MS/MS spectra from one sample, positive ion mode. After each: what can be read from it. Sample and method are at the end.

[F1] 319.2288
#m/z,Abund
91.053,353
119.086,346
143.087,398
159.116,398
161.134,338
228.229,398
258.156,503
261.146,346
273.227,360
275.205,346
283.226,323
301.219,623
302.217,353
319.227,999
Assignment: Precursor loses H2O to 301.219. Main product ions: 301.219 C20H29O2+, 159.116 C12H15+, 143.087 C11H11+, 91.053 C7H7+. Ion formula probably C20H31O3+. Retention time: 5.0 min.

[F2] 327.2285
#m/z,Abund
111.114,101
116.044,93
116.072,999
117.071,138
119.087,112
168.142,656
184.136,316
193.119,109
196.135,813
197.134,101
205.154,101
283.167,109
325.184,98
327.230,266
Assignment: Ion C17H31N2O4+, likely [M+H]+ of C17H30N2O4; structure open. This scan alone may not settle the call. Retention time: 4.8 min.

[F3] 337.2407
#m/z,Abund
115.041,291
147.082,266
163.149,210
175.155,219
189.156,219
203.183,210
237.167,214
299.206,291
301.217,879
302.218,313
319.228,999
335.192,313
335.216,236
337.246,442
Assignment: Precursor loses H2O to 319.228. Ion formula probably C20H33O4+. Retention time: 5.1 min.

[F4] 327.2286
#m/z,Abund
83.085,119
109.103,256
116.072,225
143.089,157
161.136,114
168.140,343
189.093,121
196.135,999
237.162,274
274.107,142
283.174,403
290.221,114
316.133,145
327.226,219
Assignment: Ion C17H31N2O4+, likely [M+H]+ of C17H30N2O4; structure open. This scan alone may not settle the call. Retention time: 4.9 min.

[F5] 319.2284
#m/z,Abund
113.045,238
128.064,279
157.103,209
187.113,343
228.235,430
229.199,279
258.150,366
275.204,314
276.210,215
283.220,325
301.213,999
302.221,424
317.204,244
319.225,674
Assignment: Fragment formulas: 275.204 C18H27O2+, 187.113 C13H15O+, 157.103 C12H13+. Ion formula probably C20H31O3+. Some main peaks are unassigned, so the spectrum may be mixed. Retention time: 5.0 min.

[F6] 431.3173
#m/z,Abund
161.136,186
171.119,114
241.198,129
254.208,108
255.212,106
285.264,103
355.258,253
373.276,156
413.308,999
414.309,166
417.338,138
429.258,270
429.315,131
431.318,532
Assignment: Precursor loses H2O to 413.308. Fragments: 413.308 C27H41O3+, 373.276 C24H37O3+. Ion formula probably C27H43O4+. Retention time: 5.1 min.

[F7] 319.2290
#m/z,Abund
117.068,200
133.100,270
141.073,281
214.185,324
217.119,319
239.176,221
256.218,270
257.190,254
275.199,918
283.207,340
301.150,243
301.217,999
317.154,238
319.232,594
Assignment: Precursor loses H2O to 301.217, 2 H2O to 283.207. Retention time: 5.0 min.

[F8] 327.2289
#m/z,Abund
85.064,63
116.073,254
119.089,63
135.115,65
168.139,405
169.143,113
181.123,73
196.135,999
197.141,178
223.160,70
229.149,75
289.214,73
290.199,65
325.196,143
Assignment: Ion C17H31N2O4+, likely [M+H]+ of C17H30N2O4; structure open. This scan alone may not settle the call. Retention time: 4.9 min.

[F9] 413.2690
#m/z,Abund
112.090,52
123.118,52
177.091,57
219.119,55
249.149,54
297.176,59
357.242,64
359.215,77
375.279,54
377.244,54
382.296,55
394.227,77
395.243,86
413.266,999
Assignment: Ion formula probably C24H38NaO4+. This scan alone may not settle the call. Retention time: 4.8 min.

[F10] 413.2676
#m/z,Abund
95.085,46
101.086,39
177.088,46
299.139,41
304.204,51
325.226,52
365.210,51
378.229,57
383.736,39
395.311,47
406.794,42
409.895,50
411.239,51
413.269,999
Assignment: Ion formula probably C24H38NaO4+. This scan alone may not settle the call. Retention time: 4.8 min.

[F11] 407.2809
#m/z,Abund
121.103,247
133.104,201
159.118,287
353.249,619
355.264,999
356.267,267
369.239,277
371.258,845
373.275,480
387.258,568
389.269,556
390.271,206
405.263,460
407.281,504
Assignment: Precursor loses H2O to 389.269, 2 H2O to 371.258, 3 H2O to 353.249. Peaks explained: 389.269 C24H37O4+, 371.258 C24H35O3+, 353.249 C24H33O2+, 159.118 C12H15+, 121.103 C9H13+. Ion formula C24H39O5+; adduct and structure open. Retention time: 5.1 min.

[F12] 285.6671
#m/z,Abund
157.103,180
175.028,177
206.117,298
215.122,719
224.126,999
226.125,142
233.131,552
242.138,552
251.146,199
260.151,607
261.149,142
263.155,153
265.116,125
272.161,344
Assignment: No annotation. Retention time: 5.1 min.

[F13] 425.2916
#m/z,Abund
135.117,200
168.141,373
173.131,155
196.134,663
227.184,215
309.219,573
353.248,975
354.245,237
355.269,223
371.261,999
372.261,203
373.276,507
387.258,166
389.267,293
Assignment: Precursor loses 3 H2O to 371.261. Fragment formulas: 389.267 C24H37O4+, 371.261 C24H35O3+, 353.248 C24H33O2+. Ion formula C24H41O6+; adduct and structure open. Retention time: 5.0 min.

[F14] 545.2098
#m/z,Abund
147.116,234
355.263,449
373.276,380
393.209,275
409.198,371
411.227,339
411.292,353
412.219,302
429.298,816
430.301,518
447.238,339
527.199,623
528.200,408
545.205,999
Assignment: Precursor loses H2O to 527.199. Retention time: 4.8 min.

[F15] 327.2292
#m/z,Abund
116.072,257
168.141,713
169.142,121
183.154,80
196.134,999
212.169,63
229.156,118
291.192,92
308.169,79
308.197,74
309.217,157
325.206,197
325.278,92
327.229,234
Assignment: Precursor loses H2O to 309.217. Ion C17H31N2O4+, likely [M+H]+ of C17H30N2O4; structure open. Likely class: Carboxylic acids and derivatives. Retention time: 4.9 min.
Chance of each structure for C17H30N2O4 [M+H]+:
CCCC1CC(=O)N(C(CC)C(=O)NC(CC(C)C)C(=O)O)C1 (in silico): 0.08
CC(C)CC(NC(=O)C(CC(C)C)N1CCCCC1=O)C(=O)O: 0.04
other: 0.88

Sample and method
Sample origin: Mus musculus
MS platform: maXis
Preparation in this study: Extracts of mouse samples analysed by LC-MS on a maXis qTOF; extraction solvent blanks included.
Model: MUP-uPA
Project: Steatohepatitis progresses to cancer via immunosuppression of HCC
